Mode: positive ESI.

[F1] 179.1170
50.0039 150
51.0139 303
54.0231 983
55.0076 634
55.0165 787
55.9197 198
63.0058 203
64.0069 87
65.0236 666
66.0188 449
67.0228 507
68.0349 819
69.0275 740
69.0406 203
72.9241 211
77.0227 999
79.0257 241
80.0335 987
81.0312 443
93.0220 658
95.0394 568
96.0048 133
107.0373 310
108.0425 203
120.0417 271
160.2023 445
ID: Best ion formula, uncertain: C10H15N2O+. A better scan would help confirm this. Some main peaks are unassigned, so the spectrum may be mixed. RT = 0.8 min

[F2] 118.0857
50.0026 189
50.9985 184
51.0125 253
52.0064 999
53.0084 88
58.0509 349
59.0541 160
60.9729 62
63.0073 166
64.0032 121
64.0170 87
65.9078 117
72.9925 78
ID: Best ion formula, uncertain: C5H12NO2+. A better scan would help confirm this. Some main peaks are unassigned, so the spectrum may be mixed. RT = 0.8 min

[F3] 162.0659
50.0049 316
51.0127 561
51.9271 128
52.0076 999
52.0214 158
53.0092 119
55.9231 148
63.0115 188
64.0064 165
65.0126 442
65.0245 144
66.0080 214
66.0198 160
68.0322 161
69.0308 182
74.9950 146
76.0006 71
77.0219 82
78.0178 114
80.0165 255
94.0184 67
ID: The ion is C8H8N3O+. A better scan would help confirm this. Some main peaks are unassigned, so the spectrum may be mixed. RT = 0.8 min

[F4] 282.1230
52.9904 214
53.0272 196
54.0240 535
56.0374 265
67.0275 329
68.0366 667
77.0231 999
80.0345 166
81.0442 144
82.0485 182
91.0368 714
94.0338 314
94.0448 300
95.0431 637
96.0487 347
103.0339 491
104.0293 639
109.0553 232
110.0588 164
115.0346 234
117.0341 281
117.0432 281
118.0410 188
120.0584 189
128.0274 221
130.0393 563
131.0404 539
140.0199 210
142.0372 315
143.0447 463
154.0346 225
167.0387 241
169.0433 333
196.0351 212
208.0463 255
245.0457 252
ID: Best ion formula, uncertain: C16H16N3O2+. A better scan would help confirm this. Some main peaks are unassigned, so the spectrum may be mixed. RT = 0.8 min

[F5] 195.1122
53.0378 208 <C4H5+ loss of C6H10N2O2>
54.0339 96 <C3H4N+ loss of C7H11NO2>
55.0169 134 <C3H3O+ loss of C7H12N2O>
55.9345 275
63.0209 302
68.0495 668 <C4H6N+ loss of C6H9NO2>
70.0644 999 <C4H8N+ loss of C6H7NO2>
71.0595 291 <C3H7N2+ loss of C7H8O2>
77.0396 218 <C6H5+ loss of C4H10N2O2>
78.0337 107 <C5H4N+ loss of C5H11NO2>
79.0834 83
92.0457 167
98.0602 94 <C5H8NO+ loss of C5H7NO>
127.0520 207
139.0502 171 <C6H7N2O2+ loss of C4H8>
167.0729 183
ID: [M+H]+ of C10H14N2O2; a weak lead is O=C1C2CCCN2C(=O)C2CCCN12 or something close to it. A better scan would help confirm this. RT = 0.9 min.
Candidates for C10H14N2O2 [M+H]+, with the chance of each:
  O=C1C2CCCN2C(=O)C2CCCN12 0.57
  C=CCC1NC(=O)C2CCCN2C1=O 0.04
  none of these 0.39

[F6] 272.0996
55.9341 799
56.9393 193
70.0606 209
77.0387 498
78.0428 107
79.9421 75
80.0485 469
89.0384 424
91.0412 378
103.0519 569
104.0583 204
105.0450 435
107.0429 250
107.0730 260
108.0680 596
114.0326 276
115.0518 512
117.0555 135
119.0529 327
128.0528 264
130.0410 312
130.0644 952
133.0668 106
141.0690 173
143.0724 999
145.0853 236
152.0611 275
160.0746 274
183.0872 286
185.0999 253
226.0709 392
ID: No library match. No confident formula. Fragments with one fitting formula: 89.0384 C7H5+, 77.0387 C6H5+. RT = 0.9 min

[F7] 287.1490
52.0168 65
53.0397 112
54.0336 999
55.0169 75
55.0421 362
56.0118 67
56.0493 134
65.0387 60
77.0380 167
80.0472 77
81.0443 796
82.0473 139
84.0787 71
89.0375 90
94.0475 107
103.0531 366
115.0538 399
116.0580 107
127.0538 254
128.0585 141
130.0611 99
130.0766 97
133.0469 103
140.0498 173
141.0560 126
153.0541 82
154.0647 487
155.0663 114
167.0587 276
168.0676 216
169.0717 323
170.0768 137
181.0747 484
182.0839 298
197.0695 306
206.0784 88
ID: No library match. Ranked ion formulas (unconfirmed): C15H19N4O2+, score 0.52. If right, neutral C15H18N4O2, [M+H]+. If C15H19N4O2+: peaks explained: 197.0695 C12H9N2O+, 181.0747 C12H9N2+, 169.0717 C6H9N4O2+, 167.0587 C11H7N2+, 154.0647 C11H8N+, 140.0498 C10H6N+, 130.0611 C4H8N3O2+, 127.0538 C10H7+, 115.0538 C9H7+, 103.0531 C8H7+, 89.0375 C7H5+, 81.0443 C4H5N2+, 77.0380 C6H5+, 65.0387 C5H5+, 56.0493 C3H6N+, 55.0169 C3H3O+, 54.0336 C3H4N+, 53.0397 C4H5+, 52.0168 C3H2N+. RT = 0.9 min

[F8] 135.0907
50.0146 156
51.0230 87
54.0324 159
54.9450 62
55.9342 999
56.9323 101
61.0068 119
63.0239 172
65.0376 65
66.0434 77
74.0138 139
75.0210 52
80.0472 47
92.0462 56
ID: Best ion formula, uncertain: C8H11N2+. A better scan would help confirm this. Some main peaks are unassigned, so the spectrum may be mixed. RT = 0.9 min

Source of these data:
Organism or sample type: Antarctic bacteria
Mass spectrometer: Agilent QTOF
Medium: M2
Study: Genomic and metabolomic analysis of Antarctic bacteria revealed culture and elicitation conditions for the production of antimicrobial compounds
